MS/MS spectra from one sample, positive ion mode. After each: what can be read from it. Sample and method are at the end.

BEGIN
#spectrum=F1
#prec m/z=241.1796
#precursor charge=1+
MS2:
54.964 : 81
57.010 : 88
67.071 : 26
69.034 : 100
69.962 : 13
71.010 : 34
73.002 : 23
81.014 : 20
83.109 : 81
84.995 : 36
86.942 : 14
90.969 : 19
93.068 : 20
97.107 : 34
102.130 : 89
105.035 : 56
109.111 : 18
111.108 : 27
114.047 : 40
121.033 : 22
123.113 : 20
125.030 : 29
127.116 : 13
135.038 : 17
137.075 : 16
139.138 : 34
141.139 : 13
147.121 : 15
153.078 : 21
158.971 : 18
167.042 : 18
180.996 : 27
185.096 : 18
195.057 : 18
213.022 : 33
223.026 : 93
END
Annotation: Ion formula probably C14H25O3+. Much of the strong signal is not assigned to this ion. Retention 3228 s.

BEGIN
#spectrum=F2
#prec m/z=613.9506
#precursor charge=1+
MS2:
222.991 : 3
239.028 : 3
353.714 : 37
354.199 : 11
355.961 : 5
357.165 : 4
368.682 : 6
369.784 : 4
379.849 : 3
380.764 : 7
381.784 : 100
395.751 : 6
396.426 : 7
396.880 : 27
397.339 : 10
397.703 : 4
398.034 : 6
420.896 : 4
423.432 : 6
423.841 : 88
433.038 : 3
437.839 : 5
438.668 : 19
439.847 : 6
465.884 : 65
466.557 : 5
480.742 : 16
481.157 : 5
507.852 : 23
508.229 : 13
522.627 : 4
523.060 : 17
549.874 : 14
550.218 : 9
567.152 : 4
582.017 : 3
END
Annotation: Reads as inorganic or metal-containing ion. Retention 3228 s.

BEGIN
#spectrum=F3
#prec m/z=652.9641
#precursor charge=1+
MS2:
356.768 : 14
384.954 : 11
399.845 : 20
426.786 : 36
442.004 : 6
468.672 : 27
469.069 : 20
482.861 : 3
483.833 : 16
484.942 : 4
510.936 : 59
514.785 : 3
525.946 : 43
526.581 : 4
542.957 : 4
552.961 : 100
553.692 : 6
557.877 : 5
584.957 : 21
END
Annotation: Reads as inorganic or metal-containing ion. Retention 3228 s.

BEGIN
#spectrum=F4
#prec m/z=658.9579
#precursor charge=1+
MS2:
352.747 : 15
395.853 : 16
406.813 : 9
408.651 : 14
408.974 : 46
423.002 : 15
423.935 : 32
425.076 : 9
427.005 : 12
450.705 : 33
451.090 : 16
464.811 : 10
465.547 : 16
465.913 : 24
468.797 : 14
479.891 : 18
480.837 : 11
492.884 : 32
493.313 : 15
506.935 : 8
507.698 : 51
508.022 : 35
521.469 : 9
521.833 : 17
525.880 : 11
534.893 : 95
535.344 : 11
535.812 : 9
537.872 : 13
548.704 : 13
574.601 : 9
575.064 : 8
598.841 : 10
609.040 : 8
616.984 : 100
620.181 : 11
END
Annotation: Reads as inorganic or metal-containing ion. Retention 3229 s.

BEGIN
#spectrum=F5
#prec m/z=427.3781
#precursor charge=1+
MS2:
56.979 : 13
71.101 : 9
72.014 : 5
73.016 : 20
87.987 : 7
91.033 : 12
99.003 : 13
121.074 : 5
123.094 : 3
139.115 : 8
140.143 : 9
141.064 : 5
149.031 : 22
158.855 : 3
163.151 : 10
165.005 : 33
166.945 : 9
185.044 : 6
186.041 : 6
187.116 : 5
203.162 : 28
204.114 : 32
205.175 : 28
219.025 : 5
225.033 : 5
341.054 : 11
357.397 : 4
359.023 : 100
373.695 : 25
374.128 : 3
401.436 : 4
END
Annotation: Ion formula C26H51O4+; adduct and structure open. A better scan would help confirm this. Much of the strong signal is not assigned to this ion. Retention 3229 s.

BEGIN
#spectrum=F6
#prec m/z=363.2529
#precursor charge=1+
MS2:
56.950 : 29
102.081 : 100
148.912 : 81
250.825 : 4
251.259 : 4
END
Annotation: Ion formula probably C22H35O4+. A better scan would help confirm this. Much of the strong signal is not assigned to this ion. Retention 3229 s.

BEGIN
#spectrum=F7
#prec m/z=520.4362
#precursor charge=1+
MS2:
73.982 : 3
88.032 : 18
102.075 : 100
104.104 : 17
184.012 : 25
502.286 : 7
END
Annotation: Ion formula probably C32H58NO4+. A better scan would help confirm this. Retention 3229 s.

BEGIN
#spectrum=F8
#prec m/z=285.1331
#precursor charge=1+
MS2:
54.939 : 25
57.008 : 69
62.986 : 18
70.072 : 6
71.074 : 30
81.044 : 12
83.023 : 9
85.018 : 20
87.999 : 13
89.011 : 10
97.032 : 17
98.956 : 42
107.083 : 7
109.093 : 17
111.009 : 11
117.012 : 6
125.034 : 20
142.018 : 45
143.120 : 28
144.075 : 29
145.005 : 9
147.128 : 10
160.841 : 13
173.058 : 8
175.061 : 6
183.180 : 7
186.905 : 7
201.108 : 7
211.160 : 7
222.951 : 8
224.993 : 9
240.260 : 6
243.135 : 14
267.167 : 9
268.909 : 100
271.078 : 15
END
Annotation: No confident formula. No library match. Retention 3229 s.

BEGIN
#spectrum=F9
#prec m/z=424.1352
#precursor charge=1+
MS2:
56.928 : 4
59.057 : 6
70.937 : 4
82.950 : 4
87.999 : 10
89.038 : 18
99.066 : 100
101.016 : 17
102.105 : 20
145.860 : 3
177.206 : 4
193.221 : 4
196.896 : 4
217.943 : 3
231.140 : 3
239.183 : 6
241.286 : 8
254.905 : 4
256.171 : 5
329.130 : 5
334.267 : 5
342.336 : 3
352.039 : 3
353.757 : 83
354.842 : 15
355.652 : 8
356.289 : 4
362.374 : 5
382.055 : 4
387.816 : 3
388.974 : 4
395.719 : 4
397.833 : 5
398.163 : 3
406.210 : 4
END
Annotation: No confident formula. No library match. Retention 3229 s.

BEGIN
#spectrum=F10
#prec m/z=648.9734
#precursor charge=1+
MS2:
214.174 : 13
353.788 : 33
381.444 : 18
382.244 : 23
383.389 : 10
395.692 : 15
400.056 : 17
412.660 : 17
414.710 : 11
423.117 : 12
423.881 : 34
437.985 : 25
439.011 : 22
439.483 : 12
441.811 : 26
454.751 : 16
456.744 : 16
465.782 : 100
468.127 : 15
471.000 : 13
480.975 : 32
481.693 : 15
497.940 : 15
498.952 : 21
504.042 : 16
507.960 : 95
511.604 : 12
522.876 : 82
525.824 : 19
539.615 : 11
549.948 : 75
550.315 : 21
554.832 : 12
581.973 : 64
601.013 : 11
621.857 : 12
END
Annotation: Reads as inorganic or metal-containing ion. Retention 3229 s.

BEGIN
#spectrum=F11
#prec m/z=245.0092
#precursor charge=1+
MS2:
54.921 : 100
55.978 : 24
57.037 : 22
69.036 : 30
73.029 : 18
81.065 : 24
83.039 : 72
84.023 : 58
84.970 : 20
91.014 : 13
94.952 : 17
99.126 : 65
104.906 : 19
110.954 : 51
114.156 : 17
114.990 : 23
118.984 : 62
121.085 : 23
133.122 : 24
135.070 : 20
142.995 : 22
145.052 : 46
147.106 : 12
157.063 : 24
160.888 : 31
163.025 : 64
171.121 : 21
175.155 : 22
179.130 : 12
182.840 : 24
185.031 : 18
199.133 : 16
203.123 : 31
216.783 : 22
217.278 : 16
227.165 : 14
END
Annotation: No confident formula. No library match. Retention 3229 s.

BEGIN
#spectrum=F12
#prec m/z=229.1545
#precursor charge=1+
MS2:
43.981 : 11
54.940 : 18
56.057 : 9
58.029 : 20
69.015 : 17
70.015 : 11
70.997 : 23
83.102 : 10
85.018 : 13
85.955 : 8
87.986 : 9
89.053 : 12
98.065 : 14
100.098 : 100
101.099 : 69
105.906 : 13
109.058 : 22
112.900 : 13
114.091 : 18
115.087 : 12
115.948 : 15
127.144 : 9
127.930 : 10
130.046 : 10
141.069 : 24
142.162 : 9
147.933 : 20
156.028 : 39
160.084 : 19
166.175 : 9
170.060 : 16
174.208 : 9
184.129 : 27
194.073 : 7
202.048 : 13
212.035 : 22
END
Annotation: Ion formula probably C11H21N2O3+. A better scan would help confirm this. Much of the strong signal is not assigned to this ion. Retention 3229 s.

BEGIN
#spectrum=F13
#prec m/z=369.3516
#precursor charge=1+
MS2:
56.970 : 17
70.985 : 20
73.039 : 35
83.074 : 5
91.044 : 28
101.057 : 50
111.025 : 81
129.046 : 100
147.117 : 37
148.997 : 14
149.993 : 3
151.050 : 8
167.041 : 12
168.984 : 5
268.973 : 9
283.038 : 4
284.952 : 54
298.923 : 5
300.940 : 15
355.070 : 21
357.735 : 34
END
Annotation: No confident formula. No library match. Retention 3230 s.

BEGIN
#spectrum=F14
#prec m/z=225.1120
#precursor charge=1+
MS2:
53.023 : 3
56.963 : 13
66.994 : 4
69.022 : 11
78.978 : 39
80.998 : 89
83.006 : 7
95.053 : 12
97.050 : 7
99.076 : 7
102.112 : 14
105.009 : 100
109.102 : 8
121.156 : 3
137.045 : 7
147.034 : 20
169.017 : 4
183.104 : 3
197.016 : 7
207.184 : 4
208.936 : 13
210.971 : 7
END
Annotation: Ion formula C12H17O4+; adduct and structure open. A better scan would help confirm this. Retention 3230 s.

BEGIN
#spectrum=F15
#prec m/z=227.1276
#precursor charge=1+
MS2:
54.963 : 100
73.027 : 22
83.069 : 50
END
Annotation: Ion formula C12H19O4+; adduct and structure open. A better scan would help confirm this. Retention 3230 s.

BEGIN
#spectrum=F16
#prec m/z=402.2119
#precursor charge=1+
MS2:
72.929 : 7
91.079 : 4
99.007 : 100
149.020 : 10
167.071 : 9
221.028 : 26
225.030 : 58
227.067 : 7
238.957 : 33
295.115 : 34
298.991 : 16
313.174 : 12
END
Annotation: Reads as siloxane background ion. A better scan would help confirm this. Retention 3230 s.

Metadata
Species: Homo sapiens
Instrument: Orbitrap Eclipse
Method: MS/MS in quadrupole linear ion trap
Material: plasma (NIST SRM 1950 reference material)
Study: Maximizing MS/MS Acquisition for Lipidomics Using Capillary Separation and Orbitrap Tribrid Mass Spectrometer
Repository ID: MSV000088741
